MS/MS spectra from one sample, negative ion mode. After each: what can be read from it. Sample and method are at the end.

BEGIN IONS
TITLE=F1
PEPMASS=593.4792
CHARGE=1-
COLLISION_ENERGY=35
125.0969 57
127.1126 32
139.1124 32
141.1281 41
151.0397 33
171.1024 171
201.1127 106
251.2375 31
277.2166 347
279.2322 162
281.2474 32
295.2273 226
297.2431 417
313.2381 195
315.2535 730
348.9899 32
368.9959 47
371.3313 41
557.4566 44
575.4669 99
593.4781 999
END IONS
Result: Composition C36H65O6-; not identified further. Elutes at 716 s.

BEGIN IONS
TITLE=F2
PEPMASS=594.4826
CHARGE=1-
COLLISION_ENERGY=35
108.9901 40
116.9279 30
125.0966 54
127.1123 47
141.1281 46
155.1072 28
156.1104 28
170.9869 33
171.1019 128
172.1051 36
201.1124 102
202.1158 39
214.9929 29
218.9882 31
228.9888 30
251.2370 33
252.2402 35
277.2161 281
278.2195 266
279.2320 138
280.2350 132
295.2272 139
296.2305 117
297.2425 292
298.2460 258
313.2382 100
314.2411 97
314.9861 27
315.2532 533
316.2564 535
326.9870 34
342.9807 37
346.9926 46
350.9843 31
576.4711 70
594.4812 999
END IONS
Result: Likely formula C36H66O6 ([M-H]-, ion C36H65O6-). Likely class: Fatty Acyls. The selected precursor is its M+1 isotope peak. Elutes at 717 s.

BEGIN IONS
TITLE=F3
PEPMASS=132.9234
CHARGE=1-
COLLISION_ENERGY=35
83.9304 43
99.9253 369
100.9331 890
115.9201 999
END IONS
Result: Reads as inorganic or metal-containing ion. Elutes at 718 s.

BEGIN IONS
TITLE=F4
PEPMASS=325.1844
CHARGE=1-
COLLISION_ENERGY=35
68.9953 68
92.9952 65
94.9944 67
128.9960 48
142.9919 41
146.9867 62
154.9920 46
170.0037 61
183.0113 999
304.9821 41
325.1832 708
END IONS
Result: Likely formula C18H30O3S ([M-H]-, ion C18H29O3S-). A better scan would help confirm this. Elutes at 718 s.
Ranked candidates for C18H30O3S [M-H]-: 0.23 Dodecylbenzenesulfonic acid, CCCCCCCCCCCCc1ccc(S(=O)(=O)O)cc1 | 0.08 4-dodecan-3-ylbenzenesulfonic acid, CCCCCCCCCC(CC)c1ccc(S(=O)(=O)O)cc1 | 0.69 something else
Peak assignments: 325.1832 precursor | 183.0113 C8H7O3S-

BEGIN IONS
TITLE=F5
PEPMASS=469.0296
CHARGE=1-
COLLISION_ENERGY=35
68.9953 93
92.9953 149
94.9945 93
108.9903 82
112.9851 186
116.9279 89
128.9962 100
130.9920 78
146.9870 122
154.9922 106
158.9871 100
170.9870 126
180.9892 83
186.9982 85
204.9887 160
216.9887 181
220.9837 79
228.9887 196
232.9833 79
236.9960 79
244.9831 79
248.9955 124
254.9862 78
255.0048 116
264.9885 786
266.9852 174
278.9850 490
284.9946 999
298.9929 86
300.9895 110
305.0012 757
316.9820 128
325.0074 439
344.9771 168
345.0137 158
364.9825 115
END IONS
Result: Reads as metal adduct ion. The spectrum may be mixed. Elutes at 719 s.

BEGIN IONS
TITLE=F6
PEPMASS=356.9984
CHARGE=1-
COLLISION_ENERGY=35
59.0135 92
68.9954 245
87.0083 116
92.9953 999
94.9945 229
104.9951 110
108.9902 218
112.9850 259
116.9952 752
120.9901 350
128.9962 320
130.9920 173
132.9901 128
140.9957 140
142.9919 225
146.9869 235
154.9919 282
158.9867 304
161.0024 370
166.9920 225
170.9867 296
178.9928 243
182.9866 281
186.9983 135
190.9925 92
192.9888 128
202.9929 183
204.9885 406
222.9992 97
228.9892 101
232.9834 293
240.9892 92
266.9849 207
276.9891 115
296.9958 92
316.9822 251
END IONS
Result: Not annotated. Elutes at 720 s.

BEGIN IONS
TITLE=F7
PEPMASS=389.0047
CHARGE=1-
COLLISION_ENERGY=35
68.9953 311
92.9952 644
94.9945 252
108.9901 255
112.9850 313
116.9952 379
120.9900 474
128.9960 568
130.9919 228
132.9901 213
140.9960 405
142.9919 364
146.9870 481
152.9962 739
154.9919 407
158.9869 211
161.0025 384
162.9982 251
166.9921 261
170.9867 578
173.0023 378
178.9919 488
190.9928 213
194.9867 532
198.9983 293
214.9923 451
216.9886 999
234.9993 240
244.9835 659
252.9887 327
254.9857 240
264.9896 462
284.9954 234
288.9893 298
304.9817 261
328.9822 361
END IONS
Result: Losses from the precursor: C2H4O2 to 328.9822. Elutes at 720 s.

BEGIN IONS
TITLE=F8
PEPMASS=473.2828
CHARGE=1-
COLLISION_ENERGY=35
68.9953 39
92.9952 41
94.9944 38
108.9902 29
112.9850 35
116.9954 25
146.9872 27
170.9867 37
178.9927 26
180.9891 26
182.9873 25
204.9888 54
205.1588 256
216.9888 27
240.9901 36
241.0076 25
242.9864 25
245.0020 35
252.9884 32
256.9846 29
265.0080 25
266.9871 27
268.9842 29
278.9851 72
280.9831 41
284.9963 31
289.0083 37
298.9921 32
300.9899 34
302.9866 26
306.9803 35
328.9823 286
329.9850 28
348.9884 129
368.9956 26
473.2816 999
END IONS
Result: Tentative composition C28H42O4P-. The call may need more than this one scan. The spectrum may be mixed. Elutes at 720 s.

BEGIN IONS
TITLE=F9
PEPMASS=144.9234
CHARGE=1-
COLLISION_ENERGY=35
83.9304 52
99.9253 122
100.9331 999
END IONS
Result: Reads as inorganic or metal-containing ion. Elutes at 721 s.

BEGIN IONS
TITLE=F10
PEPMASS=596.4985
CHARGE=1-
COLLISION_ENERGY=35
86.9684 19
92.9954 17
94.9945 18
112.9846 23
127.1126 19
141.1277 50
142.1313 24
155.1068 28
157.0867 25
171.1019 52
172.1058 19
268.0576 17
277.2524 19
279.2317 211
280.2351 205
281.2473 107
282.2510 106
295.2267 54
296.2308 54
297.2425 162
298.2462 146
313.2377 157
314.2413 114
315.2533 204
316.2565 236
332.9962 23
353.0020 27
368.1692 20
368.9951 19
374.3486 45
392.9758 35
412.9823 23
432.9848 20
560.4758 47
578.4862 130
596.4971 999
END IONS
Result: Composition C36H67O6-; not identified further. The selected precursor is its M+1 isotope peak. Elutes at 721 s.

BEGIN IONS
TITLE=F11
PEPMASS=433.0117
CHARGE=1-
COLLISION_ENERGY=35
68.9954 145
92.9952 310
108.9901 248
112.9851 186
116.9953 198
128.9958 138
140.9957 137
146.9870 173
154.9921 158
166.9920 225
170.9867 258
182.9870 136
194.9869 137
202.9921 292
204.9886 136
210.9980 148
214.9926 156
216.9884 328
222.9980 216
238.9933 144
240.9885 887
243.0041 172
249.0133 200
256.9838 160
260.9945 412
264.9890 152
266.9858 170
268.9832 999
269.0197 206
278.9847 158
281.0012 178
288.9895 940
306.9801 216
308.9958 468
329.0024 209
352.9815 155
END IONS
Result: Reads as metal adduct ion. Elutes at 721 s.

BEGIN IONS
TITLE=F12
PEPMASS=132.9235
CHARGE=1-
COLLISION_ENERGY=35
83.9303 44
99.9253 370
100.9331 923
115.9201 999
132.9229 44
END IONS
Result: Reads as inorganic or metal-containing ion. Elutes at 721 s.

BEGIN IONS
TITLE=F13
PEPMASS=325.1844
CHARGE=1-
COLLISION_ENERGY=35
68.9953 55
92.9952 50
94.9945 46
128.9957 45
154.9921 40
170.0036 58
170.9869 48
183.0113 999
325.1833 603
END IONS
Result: Likely formula C18H30O3S ([M-H]-, ion C18H29O3S-). A better scan would help confirm this. Elutes at 722 s.
Ranked candidates for C18H30O3S [M-H]-: 0.09 Dodecylbenzenesulfonic acid, CCCCCCCCCCCCc1ccc(S(=O)(=O)O)cc1 | 0.07 4-dodecan-3-ylbenzenesulfonic acid, CCCCCCCCCC(CC)c1ccc(S(=O)(=O)O)cc1 | 0.84 something else
Peak assignments: 325.1833 precursor | 183.0113 C8H7O3S-

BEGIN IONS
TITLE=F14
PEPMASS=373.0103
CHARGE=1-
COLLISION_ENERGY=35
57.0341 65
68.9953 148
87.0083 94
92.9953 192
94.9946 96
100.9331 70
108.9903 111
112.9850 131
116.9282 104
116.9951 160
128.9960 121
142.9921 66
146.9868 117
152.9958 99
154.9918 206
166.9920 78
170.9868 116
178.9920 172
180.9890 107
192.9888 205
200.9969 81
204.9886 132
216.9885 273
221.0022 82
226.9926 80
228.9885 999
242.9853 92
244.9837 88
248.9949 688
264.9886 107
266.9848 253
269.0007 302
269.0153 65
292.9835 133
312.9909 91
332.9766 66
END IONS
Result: Unassigned. Elutes at 722 s.

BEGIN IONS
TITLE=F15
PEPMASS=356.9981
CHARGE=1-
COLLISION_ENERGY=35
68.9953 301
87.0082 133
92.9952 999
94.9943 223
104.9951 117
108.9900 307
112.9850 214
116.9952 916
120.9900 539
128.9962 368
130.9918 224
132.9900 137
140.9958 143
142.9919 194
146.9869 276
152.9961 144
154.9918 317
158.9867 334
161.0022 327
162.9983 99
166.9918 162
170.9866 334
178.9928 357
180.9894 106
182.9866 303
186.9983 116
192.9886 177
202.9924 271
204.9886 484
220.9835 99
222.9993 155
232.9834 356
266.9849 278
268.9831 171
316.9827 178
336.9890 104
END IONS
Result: Losses from the precursor: HF to 336.9890. Elutes at 723 s.

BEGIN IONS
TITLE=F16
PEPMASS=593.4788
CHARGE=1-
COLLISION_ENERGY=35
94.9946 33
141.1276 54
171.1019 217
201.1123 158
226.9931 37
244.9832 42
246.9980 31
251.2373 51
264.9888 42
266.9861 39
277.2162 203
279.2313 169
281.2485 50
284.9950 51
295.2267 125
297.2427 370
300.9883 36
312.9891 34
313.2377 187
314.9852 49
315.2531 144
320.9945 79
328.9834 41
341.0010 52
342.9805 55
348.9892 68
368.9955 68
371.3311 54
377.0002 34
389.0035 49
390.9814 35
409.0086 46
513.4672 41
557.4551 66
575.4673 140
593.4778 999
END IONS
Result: Tentatively the lipid FA 36:3;O4 (C36H66O6, [M-H]-). Elutes at 723 s.
Peak assignments: 593.4778 precursor | 557.4551 C36H61O4- | 371.3311 C26H43O- | 315.2531 C18H35O4- | 313.2377 C18H33O4- | 297.2427 C18H33O3- | 295.2267 C18H31O3- | 279.2313 C18H31O2- | 277.2162 C18H29O2- | 251.2373 C17H31O- | 201.1123 C10H17O4- | 171.1019 C9H15O3- | 141.1276 C9H17O-

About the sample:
Sample origin: Homo sapiens
Mass spectrometer: Thermo Orbitrap Fusion Lumos Tribrid
Study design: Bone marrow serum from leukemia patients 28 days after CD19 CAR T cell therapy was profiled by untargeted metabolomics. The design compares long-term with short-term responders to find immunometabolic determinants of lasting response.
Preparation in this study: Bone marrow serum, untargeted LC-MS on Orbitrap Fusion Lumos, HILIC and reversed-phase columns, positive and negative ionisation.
Sample metadata: method: reversed-phase negative; time: day 28 after CAR T infusion; clinical group: leukemia, long-term responder to CD19 CAR T therapy; material: bone marrow serum; treatment: CD19 CAR T cell therapy
Title: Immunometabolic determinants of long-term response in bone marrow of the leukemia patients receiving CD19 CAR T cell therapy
